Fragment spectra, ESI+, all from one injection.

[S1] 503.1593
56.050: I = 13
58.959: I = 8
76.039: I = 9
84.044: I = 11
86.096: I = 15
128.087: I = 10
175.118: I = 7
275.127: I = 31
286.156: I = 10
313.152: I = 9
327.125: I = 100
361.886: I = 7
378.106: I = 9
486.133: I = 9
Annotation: By mass alone: 86.096 C5H12N+, 84.044 C4H6NO+, 76.039 C2H6NO2+, 56.050 C3H6N+.

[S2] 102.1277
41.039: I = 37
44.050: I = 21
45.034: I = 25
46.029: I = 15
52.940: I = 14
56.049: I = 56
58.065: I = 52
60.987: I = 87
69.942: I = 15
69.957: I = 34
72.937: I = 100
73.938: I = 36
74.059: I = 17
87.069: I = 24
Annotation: Ion C6H16N+, likely [M+H]+ of C6H15N; structure open. Some main peaks are unassigned, so the spectrum may be mixed.

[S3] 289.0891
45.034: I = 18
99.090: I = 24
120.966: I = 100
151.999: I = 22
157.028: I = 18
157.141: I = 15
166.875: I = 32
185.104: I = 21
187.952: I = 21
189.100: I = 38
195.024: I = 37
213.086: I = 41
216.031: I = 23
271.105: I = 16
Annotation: By mass alone: 45.034 C2H5O+.

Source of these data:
Species: Homo sapiens
Mass spectrometer: 6545 Q-TOF LC/MS
Dataset: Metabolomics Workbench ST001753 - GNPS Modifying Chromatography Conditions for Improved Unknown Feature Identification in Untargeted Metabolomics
